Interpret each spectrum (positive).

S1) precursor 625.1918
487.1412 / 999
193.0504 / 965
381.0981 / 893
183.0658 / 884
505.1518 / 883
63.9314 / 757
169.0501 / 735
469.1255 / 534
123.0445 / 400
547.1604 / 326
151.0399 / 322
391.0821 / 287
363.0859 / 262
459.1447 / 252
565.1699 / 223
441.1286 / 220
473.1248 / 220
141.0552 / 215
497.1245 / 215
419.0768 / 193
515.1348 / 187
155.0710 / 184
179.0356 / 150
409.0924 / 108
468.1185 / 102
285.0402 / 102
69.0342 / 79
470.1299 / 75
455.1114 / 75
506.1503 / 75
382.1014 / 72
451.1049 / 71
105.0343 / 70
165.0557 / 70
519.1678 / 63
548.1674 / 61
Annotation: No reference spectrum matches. Formula: undetermined. Low-mass fragments fit 155.0710 C8H11O3+, 141.0552 C7H9O3+, 123.0445 C7H7O2+, 69.0342 C4H5O+. tR 5.4 min.

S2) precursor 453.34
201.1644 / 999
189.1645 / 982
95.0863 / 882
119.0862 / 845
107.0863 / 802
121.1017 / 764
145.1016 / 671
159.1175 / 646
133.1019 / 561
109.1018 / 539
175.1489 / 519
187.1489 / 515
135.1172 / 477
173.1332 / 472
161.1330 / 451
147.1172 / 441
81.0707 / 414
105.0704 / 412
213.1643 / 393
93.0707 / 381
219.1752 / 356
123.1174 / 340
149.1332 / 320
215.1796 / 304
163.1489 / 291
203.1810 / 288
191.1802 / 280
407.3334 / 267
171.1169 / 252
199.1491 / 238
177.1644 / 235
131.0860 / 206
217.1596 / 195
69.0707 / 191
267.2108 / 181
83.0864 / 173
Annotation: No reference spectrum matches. Formula: undetermined. Low-mass fragments fit 173.1332 C13H17+, 171.1169 C13H15+, 163.1489 C12H19+, 161.1330 C12H17+, 159.1175 C12H15+, 149.1332 C11H17+, 147.1172 C11H15+, 145.1016 C11H13+, 131.0860 C10H11+, 119.0862 C9H11+, 109.1018 C8H13+, 107.0863 C8H11+, 105.0704 C8H9+, 95.0863 C7H11+, 93.0707 C7H9+, 83.0864 C6H11+, 81.0707 C6H9+, 69.0707 C5H9+. tR 5.4 min.

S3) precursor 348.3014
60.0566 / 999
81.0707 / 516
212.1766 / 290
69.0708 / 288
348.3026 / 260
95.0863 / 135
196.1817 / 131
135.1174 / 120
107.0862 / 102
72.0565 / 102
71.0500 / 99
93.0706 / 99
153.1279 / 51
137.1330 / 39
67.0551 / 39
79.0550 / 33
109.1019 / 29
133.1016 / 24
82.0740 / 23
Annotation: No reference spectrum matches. Formula: undetermined. Low-mass fragments fit 153.1279 C10H17O+, 107.0862 C8H11+, 95.0863 C7H11+, 93.0706 C7H9+, 81.0707 C6H9+, 71.0500 C4H7O+, 69.0708 C5H9+. tR 5.4 min.

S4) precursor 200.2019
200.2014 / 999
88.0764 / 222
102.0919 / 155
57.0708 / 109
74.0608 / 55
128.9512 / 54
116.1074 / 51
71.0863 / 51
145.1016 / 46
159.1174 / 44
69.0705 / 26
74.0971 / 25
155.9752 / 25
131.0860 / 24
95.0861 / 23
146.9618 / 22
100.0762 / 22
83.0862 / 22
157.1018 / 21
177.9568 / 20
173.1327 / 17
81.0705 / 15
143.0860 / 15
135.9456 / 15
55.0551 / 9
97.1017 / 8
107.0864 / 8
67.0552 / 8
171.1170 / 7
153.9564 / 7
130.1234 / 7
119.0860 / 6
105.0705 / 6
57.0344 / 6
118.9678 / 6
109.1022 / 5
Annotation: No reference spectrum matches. Formula: undetermined. Low-mass fragments fit 116.1074 C6H14NO+, 102.0919 C5H12NO+, 100.0762 C5H10NO+, 88.0764 C4H10NO+, 83.0862 C6H11+, 74.0971 C4H12N+, 74.0608 C3H8NO+, 71.0863 C5H11+, 69.0705 C5H9+, 57.0708 C4H9+. tR 5.4 min.

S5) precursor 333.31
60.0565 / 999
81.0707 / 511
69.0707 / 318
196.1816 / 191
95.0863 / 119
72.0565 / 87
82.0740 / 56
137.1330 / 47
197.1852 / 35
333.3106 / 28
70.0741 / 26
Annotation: Likely formula C21H37N3 ([M+H]+, ion C21H38N3+). The selected precursor is its M+1 isotope peak. tR 5.5 min.

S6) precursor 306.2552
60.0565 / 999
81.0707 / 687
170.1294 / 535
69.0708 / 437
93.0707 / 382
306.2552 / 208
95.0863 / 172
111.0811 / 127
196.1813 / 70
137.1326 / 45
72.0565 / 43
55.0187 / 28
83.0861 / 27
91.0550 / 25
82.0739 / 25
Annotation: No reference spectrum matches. Formula: undetermined. Low-mass fragments fit 111.0811 C7H11O+, 95.0863 C7H11+, 93.0707 C7H9+, 81.0707 C6H9+, 69.0708 C5H9+. tR 5.5 min.

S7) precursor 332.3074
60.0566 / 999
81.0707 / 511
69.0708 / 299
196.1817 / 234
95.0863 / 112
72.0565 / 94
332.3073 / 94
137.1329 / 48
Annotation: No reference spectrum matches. Formula: undetermined. Low-mass fragments fit 95.0863 C7H11+, 81.0707 C6H9+, 69.0708 C5H9+. tR 5.5 min.

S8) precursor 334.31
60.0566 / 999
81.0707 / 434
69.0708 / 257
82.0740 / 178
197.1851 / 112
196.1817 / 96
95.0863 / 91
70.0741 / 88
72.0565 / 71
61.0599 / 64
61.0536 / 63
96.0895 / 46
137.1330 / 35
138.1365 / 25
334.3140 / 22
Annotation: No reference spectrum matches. Formula: undetermined. Low-mass fragments fit 95.0863 C7H11+, 81.0707 C6H9+, 69.0708 C5H9+. tR 5.5 min.

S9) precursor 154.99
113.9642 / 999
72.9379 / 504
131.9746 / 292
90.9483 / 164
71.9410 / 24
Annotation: Reads as inorganic or metal-containing ion. tR 5.5 min.

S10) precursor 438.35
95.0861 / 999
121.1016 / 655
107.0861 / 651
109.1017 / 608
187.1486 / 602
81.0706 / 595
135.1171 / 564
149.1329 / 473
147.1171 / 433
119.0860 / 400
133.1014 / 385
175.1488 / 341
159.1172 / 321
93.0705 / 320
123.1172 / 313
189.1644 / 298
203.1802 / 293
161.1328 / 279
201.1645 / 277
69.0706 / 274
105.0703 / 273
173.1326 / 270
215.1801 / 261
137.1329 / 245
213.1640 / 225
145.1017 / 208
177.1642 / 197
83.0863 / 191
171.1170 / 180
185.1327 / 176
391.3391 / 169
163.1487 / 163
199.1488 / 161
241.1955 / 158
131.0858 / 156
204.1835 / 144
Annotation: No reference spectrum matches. Formula: undetermined. Low-mass fragments fit 173.1326 C13H17+, 171.1170 C13H15+, 163.1487 C12H19+, 161.1328 C12H17+, 159.1172 C12H15+, 149.1329 C11H17+, 147.1171 C11H15+, 145.1017 C11H13+, 137.1329 C10H17+, 131.0858 C10H11+, 119.0860 C9H11+, 109.1017 C8H13+, 107.0861 C8H11+, 105.0703 C8H9+, 95.0861 C7H11+, 93.0705 C7H9+, 83.0863 C6H11+, 81.0706 C6H9+, 69.0706 C5H9+. tR 5.5 min.

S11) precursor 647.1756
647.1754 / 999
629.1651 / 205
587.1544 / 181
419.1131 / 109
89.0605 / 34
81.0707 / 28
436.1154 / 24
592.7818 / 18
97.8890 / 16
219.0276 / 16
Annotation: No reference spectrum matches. Formula: undetermined. Low-mass fragments fit 89.0605 C4H9O2+, 81.0707 C6H9+. Commonly read as 89.0605 (polyethylene glycol unit), though other structures fit. tR 5.5 min.

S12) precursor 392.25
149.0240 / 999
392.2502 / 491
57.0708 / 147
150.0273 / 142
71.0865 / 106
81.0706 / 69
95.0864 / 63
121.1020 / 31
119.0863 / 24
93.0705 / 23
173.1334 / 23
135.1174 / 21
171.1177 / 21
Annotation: Best ion formula, uncertain: C21H36NaO5+. The selected precursor is its M+1 isotope peak. tR 5.5 min.

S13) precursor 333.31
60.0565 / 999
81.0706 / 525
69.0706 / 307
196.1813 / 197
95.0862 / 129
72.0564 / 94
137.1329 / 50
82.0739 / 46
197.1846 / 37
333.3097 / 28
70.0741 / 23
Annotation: Likely formula C21H37N3 ([M+H]+, ion C21H38N3+). The selected precursor is its M+1 isotope peak. tR 5.5 min.

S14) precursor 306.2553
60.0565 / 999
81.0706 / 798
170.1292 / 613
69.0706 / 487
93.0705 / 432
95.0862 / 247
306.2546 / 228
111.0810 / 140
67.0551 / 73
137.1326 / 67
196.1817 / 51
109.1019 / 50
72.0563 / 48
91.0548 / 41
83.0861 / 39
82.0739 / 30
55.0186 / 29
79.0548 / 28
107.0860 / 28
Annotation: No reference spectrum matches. Formula: undetermined. Low-mass fragments fit 137.1326 C10H17+, 111.0810 C7H11O+, 109.1019 C8H13+, 95.0862 C7H11+, 93.0705 C7H9+, 81.0706 C6H9+, 69.0706 C5H9+, 67.0551 C5H7+. tR 5.5 min.

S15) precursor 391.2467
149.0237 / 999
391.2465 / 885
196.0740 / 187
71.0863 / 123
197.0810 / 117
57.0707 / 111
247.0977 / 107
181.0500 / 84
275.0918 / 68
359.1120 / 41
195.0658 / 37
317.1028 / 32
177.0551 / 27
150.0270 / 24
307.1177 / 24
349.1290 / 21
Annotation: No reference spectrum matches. Formula: undetermined. Low-mass fragments fit 71.0863 C5H11+, 57.0707 C4H9+. tR 5.5 min.

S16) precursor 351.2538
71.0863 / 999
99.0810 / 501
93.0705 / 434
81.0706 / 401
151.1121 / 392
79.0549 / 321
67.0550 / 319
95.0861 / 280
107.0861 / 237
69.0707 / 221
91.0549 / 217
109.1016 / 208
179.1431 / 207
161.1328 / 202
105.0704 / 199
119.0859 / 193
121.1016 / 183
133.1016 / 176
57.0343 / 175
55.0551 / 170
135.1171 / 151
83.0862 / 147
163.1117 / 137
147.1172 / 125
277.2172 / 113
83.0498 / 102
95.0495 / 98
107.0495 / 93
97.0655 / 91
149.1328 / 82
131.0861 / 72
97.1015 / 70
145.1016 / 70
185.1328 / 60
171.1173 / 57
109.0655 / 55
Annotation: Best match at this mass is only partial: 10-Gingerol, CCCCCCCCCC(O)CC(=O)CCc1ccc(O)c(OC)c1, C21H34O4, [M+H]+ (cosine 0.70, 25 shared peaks). Formula: undetermined. Low-mass fragments fit 161.1328 C12H17+, 151.1121 C10H15O+, 149.1328 C11H17+, 147.1172 C11H15+, 145.1016 C11H13+, 131.0861 C10H11+, 119.0859 C9H11+, 109.1016 C8H13+, 109.0655 C7H9O+, 107.0861 C8H11+, 107.0495 C7H7O+, 105.0704 C8H9+, 99.0810 C6H11O+, 97.1015 C7H13+, 97.0655 C6H9O+, 95.0861 C7H11+, 95.0495 C6H7O+, 93.0705 C7H9+, 91.0549 C7H7+, 83.0862 C6H11+, 83.0498 C5H7O+, 81.0706 C6H9+, 79.0549 C6H7+, 71.0863 C5H11+, 69.0707 C5H9+, 67.0550 C5H7+, 57.0343 C3H5O+, 55.0551 C4H7+. Commonly read as 91.0549 (benzyl or tropylium), though other structures fit. tR 5.5 min.

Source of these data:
Organism or sample type: Euphorbiaceae
MS platform: Q-Exactive Plus
Preparation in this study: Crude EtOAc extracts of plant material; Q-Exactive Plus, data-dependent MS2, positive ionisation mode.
Run details: setting: New Caledonia; material: plant crude extract; method: Q-Exactive Plus, ddMS2, positive mode; extract: ethyl acetate
Dataset: New Caledonian Euphorbiaceae part1
